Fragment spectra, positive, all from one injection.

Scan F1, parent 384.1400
86.0965 [28] C5H12N+
104.1070 [39] C5H14NO+
110.0710 [15]
111.0551 [6]
134.0268 [24]
136.0614 [27]
156.0770 [20]
184.0732 [100] C5H15NO4P+
272.9695 [5]
286.9857 [7]
339.1494 [6]
ID: A weak lead: LPC 6:2;O2, C14H26NO9P, [M+H]+. Eluted at 0.4 min.

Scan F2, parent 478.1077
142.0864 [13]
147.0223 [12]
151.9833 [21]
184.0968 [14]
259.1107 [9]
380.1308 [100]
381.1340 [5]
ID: Neutral losses: H3PO4 to 380.1308. By mass alone: 142.0864 C7H12NO2+. Eluted at 0.4 min.

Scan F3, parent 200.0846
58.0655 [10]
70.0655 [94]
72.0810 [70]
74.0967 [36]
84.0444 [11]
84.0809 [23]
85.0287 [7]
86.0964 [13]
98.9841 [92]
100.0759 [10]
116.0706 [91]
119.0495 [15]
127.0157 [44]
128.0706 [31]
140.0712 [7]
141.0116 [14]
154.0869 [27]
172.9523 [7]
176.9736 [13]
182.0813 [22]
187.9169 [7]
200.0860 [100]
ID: Neutral losses: C3H9N to 141.0116. By mass alone: 100.0759 C5H10NO+, 86.0964 C5H12N+, 84.0809 C5H10N+, 84.0444 C4H6NO+, 74.0967 C4H12N+, 72.0810 C4H10N+, 70.0655 C4H8N+, 58.0655 C3H8N+. Eluted at 0.4 min.

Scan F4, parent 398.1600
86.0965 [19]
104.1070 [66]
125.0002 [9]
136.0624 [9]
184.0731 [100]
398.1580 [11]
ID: By mass alone: 104.1070 C5H14NO+, 86.0965 C5H12N+. Eluted at 0.4 min.

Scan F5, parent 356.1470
70.0655 [5] C4H8N+
86.0964 [19] C5H12N+
104.1070 [34] C5H14NO+
173.0809 [4] C8H13O4+
184.0732 [100] C5H15NO4P+
227.9479 [5]
356.1465 [5] C13H27NO8P+ (precursor)
ID: A weak lead: LPC 5:1;O, C13H26NO8P, [M+H]+. Eluted at 0.4 min.

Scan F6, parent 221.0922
130.0651 [26] C9H8N+ loss of C2H5NO3
132.0443 [8] C8H6NO+ loss of C3H7NO2
157.0761 [8] C10H9N2+ loss of CH2O2 + H2O
158.0601 [39] C10H8NO+ loss of CH5NO2
175.0865 [100] C10H11N2O+ loss of CH2O2
204.0656 [4] C11H10NO3+ loss of NH3
221.0923 [17] C11H13N2O3+ (precursor)
ID: Tentatively Oxindolylalanine, NC(CC1C(=O)Nc2ccccc21)C(=O)O (C11H12N2O3, [M+H]+). Eluted at 0.4 min.
Chance of each structure for C11H12N2O3 [M+H]+: Oxindolylalanine, NC(CC1C(=O)Nc2ccccc21)C(=O)O (64%) | O=C(O)C1CC2c3ccccc3NOC2N1 (4%) | 2-(3-amino-2-oxo-3,4-dihydro-1H-quinolin-4-yl)acetic acid, NC1C(=O)Nc2ccccc2C1CC(=O)O (4%) | O=C(O)C1CC2(O)c3ccccc3NC2N1 (3%) | none of these (25%)

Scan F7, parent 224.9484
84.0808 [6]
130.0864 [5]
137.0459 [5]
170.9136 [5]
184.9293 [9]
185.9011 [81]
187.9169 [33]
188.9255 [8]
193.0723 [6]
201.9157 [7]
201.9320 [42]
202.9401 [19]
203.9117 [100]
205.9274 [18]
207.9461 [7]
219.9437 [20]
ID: Likely inorganic or metal-containing ion. Eluted at 0.4 min.

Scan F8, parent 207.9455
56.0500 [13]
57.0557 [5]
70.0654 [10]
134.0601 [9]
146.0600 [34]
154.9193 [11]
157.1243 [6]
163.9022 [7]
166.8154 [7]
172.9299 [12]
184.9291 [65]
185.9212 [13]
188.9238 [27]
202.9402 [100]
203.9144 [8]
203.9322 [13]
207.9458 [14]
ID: Likely inorganic or metal-containing ion. Eluted at 0.4 min.

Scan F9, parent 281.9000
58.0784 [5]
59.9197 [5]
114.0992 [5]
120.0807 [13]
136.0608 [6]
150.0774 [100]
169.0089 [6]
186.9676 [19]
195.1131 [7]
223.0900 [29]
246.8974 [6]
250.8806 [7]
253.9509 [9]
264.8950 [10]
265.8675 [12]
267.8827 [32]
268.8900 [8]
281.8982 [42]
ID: Not annotated. Eluted at 0.4 min.

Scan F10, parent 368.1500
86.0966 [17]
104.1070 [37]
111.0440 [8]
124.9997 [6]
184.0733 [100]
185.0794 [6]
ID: By mass alone: 111.0440 C6H7O2+, 104.1070 C5H14NO+, 86.0966 C5H12N+. Eluted at 0.4 min.

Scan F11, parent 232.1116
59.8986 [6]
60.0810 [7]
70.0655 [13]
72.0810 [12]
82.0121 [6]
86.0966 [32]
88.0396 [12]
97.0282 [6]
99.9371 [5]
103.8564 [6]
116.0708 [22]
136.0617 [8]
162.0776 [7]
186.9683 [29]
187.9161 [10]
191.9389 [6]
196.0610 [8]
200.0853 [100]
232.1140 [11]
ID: Tentative formulas, best first: C9H18N3O2S+ 0.23. Neutral losses: CH4O to 200.0853. By mass alone: 116.0708 C5H10NO2+, 97.0282 C5H5O2+, 88.0396 C3H6NO2+, 86.0966 C5H12N+, 72.0810 C4H10N+, 70.0655 C4H8N+, 60.0810 C3H10N+. Eluted at 0.4 min.

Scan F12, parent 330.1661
70.0654 [23] C4H8N+
72.0810 [33] C4H10N+
116.0706 [100] C5H10NO2+
169.0972 [5] C8H13N2O2+
187.1081 [9] C8H15N2O3+
215.1033 [9] C9H15N2O4+
231.0979 [10] C9H15N2O5+ loss of C5H9NO
ID: Likely Val-Asp-Pro, CC(C)C(N)C(=O)NC(CC(=O)O)C(=O)N1CCCC1C(=O)O or a close isomer (C14H23N3O6, [M+H]+). Eluted at 0.4 min.
Chance of each structure for C14H23N3O6 [M+H]+: Val-Asp-Pro, CC(C)C(N)C(=O)NC(CC(=O)O)C(=O)N1CCCC1C(=O)O (77%) | none of these (23%)

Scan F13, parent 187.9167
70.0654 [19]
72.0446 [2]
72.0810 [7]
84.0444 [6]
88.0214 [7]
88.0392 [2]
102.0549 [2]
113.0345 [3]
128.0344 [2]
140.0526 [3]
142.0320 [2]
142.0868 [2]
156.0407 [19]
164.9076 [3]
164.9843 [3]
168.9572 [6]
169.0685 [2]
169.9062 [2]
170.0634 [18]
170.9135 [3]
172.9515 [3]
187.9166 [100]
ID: No confident match or formula. Eluted at 0.4 min.

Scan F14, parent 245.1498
60.0812 [7] C3H10N+
69.0705 [4] C5H9+
70.0654 [34] C4H8N+
84.0446 [5] C4H6NO+
84.0809 [18] C5H10N+
86.0602 [7] C4H8NO+
86.0965 [88] C5H12N+
129.1022 [5] C6H13N2O+
130.0866 [4] C6H12NO2+
132.0654 [100] C5H10NO3+
147.1225 [4]
154.9421 [5]
170.9140 [9]
172.9525 [9]
188.9247 [16]
214.9404 [7]
245.1506 [5] C11H21N2O4+ (precursor)
ID: Tentatively CC(C)CC(N)C(=O)N1CC(O)CC1C(=O)O or a related isomer (C11H20N2O4, [M+H]+). Eluted at 0.4 min.
Chance of each structure for C11H20N2O4 [M+H]+: CC(C)CC(N)C(=O)N1CC(O)CC1C(=O)O (66%) | isoleucyl-hydroxyproline, CCC(C)C(N)C(=O)N1CC(O)CC1C(=O)O (13%) | none of these (21%)

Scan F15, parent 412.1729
86.0967 [17] C5H12N+
104.1070 [33] C5H14NO+
184.0732 [100] C5H15NO4P+
412.1749 [6] C16H31NO9P+ (precursor)
ID: A weak lead: LPC 8:2;O2, C16H30NO9P, [M+H]+. Eluted at 0.4 min.

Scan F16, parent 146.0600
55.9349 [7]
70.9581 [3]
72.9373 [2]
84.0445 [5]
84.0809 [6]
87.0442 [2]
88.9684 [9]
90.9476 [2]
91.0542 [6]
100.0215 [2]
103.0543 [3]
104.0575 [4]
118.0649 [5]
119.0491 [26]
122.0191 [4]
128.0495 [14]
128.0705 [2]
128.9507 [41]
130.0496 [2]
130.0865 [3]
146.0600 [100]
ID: Ion formula C9H8NO+; adduct and structure open. Eluted at 0.5 min.

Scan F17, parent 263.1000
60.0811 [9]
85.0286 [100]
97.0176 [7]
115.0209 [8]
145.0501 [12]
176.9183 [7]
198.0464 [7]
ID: By mass alone: 85.0286 C4H5O2+, 60.0811 C3H10N+. Eluted at 0.5 min.

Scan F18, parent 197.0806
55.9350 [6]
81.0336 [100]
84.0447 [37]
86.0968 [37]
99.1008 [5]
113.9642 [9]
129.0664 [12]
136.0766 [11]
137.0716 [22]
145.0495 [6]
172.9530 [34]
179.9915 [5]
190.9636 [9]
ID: By mass alone: 145.0495 C6H9O4+, 81.0336 C5H5O+. Eluted at 0.5 min.

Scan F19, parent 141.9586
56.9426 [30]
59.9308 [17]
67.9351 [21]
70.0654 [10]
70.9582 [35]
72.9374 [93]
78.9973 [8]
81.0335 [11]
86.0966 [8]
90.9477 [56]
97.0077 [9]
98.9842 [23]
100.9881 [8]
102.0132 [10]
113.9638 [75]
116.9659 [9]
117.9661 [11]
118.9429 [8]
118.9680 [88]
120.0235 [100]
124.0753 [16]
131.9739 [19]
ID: Likely inorganic or metal-containing ion. Eluted at 0.6 min.

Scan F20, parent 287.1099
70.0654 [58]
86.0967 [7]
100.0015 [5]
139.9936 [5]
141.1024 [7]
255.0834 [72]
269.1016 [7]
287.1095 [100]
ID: Tentative formulas, best first: C9H15N6O5+ 0.77. Top candidate: [M+H]+ of C9H14N6O5. If C9H15N6O5+: fragments: 255.0834 C8H11N6O4+, 141.1024 C7H13N2O+, 86.0967 C5H12N+, 70.0654 C4H8N+. Neutral losses: CH4O to 255.0834. Eluted at 0.6 min.

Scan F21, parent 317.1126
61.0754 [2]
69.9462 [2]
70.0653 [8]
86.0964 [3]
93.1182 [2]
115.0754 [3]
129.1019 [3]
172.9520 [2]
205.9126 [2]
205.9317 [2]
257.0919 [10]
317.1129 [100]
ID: Tentative formulas, best first: C16H17N2O5+ 0.82. Top candidate: [M+H]+ of C16H16N2O5. If C16H17N2O5+: fragment formulas: 257.0919 C14H13N2O3+, 115.0754 C6H11O2+, 70.0653 C4H8N+, 61.0754 C2H9N2+. Neutral losses: C2H4O2 to 257.0919. Eluted at 0.6 min.

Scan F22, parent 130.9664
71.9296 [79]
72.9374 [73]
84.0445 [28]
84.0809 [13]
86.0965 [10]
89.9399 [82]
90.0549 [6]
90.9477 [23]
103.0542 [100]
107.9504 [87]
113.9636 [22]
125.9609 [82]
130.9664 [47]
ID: Probably not a sample metabolite as such: iron adduct ion, FeC2H5NO2+. Eluted at 0.6 min.

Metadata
Sample origin: Mus musculus
Mass spectrometer: Q Exactive
This injection: extract: methanol-water (1:1); material: kidney; sex: female; method: C18 reverse phase, positive ESI, Q Exactive
Project: ABX 3D Mouse Plates 17-21
